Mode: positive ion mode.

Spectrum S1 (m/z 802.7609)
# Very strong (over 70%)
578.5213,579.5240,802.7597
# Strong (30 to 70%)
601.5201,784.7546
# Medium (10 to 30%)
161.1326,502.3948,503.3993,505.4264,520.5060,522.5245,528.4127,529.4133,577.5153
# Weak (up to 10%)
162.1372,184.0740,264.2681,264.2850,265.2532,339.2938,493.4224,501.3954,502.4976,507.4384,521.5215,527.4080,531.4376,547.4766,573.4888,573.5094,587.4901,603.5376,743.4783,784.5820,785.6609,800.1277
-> Tentative composition C52H100NO4+. This scan alone may not settle the call. Observed at 9.6 min.

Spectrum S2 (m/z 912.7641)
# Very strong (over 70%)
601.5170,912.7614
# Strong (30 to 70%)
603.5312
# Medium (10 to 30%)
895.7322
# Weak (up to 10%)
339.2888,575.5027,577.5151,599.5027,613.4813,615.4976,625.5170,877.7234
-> Fragment formulas: 625.5170 C41H69O4+, 613.4813 C39H65O5+, 601.5170 C39H69O4+. Tentative composition C57H102NO7+. Observed at 9.8 min.

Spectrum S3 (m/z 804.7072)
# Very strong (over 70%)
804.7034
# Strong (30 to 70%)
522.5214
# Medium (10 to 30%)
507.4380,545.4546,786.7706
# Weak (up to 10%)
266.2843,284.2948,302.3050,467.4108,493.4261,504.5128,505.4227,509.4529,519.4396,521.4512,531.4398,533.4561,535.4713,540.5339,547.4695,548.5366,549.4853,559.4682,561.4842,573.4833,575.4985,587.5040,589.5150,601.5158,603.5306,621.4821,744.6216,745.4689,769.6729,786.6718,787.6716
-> Assigned ions: 547.4695 C35H63O4+, 545.4546 C35H61O4+, 540.5339 C34H70NO3+. Ion formula C50H94NO6+; adduct and structure open. Observed at 9.8 min.

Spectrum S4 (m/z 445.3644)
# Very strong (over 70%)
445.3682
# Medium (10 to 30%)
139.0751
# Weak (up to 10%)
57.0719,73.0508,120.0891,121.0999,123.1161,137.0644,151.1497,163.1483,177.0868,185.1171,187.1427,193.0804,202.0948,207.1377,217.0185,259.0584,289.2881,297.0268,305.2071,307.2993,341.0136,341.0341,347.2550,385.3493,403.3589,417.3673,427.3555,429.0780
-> Ion formula C29H49O3+; adduct and structure open. This scan alone may not settle the call. Observed at 9.6 min.

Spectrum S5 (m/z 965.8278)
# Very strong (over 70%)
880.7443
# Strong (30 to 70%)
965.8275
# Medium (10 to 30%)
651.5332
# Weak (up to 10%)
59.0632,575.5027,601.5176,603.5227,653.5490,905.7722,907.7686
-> Tentative composition C61H109N2O6+. This ion alone may not settle the call. Estimated probability 0.90. Observed at 10.4 min.

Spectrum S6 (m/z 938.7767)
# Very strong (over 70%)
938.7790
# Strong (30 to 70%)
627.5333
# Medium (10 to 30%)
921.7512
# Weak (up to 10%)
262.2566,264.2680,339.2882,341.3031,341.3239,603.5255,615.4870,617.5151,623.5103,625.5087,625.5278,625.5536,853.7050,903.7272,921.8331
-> Tentative composition C59H104NO7+. Observed at 10.0 min.

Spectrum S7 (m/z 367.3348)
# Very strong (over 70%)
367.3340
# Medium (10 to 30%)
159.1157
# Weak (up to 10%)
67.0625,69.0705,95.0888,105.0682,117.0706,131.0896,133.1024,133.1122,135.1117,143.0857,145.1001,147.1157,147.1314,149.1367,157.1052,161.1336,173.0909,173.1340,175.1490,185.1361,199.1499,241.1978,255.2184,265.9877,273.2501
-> Peaks explained: 175.1490 C13H19+, 161.1336 C12H17+, 117.0706 C9H9+, 69.0705 C5H9+. Tentative composition C27H43+. Observed at 9.7 min.

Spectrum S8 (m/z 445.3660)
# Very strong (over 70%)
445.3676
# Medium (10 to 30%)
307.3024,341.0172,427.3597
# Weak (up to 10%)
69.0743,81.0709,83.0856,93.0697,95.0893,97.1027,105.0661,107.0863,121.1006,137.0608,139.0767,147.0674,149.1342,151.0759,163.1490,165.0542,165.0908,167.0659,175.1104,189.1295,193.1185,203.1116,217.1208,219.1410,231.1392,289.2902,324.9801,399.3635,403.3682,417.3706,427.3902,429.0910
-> Ion formula C29H49O3+; adduct and structure open. This scan alone may not settle the call. Observed at 10.1 min.

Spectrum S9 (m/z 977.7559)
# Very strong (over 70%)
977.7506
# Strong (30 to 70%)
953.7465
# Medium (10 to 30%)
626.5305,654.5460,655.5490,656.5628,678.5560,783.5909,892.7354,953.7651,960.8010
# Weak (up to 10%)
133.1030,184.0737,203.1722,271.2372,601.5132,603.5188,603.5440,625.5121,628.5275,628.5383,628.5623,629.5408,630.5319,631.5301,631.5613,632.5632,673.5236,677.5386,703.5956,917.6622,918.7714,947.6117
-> Tentative composition C63H102NaO6+. This ion alone may not settle the call. Observed at 10.3 min.

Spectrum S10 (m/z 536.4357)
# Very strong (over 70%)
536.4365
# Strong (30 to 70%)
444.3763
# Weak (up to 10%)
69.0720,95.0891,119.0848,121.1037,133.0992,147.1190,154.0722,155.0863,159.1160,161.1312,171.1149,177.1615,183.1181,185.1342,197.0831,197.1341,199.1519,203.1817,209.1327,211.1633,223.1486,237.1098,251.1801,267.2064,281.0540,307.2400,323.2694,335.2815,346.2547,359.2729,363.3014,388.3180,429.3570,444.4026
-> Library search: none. No confident formula. Fragments with one fitting formula: 155.0863 C12H11+, 119.0848 C9H11+. Observed at 9.9 min.

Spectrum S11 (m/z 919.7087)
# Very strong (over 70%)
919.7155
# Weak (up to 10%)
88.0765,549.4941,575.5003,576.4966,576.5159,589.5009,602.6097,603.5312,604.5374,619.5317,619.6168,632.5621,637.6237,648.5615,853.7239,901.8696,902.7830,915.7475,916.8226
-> Tentative composition C57H100KO6+. This ion alone may not settle the call. Observed at 10.3 min.

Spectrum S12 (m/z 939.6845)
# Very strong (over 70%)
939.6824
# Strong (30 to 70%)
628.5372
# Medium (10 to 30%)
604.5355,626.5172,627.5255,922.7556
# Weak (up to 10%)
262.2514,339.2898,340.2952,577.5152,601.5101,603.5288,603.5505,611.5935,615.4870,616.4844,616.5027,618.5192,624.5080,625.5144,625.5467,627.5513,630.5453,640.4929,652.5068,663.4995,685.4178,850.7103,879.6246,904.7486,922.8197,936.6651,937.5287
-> Tentative composition C59H96KO6+. Observed at 9.9 min.

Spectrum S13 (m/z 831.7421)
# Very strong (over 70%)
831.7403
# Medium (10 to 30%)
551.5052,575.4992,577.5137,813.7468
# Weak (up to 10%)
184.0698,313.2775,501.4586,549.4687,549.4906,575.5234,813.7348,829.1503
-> Tentative composition C53H99O6+. This ion alone may not settle the call. Observed at 10.4 min.

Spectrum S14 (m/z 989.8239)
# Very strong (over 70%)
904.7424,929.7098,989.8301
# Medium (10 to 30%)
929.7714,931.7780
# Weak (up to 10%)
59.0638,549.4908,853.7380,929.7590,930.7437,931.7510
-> Tentative composition C63H109N2O6+. This ion alone may not settle the call. Estimated probability 0.79. Observed at 10.3 min.

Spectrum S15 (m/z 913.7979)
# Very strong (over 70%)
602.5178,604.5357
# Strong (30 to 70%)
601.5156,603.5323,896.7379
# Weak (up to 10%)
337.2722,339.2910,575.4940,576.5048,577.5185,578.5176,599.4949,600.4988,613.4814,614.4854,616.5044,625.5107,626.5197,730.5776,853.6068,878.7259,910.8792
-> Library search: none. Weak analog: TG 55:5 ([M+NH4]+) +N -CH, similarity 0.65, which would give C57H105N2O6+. No confident formula. Observed at 9.8 min.

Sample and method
Source given for the study: Homo sapiens/Rattus norvegicus
Study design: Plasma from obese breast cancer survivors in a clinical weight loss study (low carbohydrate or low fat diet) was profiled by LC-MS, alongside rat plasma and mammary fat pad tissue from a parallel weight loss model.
Sample: method: QTOF positive mode
Dataset: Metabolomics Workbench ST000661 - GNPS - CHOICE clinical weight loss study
